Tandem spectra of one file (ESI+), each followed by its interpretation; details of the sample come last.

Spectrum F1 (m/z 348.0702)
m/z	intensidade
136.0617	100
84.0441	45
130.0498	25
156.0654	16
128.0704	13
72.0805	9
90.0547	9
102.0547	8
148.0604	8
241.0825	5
[M+H]+ of C10H14N5O7P; probably adenosine 5'-monophosphate, Nc1ncnc2c1ncn2C1OC(COP(=O)(O)O)C(O)C1O or a near isomer. Confidence 0.78. Retention time: 52 s.
Ranked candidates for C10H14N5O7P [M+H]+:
  adenosine 5'-monophosphate, Nc1ncnc2c1ncn2C1OC(COP(=O)(O)O)C(O)C1O, p=26%
  2'-Adenylic acid, Nc1ncnc2c1ncn2C1OC(CO)C(O)C1OP(=O)(O)O, p=4%
  none of these, p=70%
Peak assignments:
  72.0805 = C4H10N+
  84.0441 = C4H6NO+
  90.0547 = C3H8NO2+
  102.0547 = C4H8NO2+
  128.0704 = C6H10NO2+
  130.0498 = C5H8NO3+
  136.0617 = C5H6N5+
  148.0604 = C5H10NO4+
  156.0654 = C7H10NO3+

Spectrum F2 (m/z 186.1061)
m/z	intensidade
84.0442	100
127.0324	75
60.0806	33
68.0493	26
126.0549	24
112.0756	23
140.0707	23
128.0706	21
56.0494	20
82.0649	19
Composition C8H16N3S+; not identified further. Much of the strong signal is not assigned to this ion. Retention time: 52 s.

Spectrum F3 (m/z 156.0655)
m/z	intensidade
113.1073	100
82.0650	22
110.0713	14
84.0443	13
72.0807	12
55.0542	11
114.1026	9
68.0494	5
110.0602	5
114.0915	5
Likely formula C7H9NO3 ([M+H]+, ion C7H10NO3+). Much of the strong signal is not assigned to this ion. Retention time: 52 s.

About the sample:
Species: Amycolatopsis japonicum
Instrument: Orbitrap ID-X
Preparation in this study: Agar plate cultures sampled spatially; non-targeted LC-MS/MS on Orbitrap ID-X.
Genotype: EDDS gene deletion mutant
Setting: agar plate
Title: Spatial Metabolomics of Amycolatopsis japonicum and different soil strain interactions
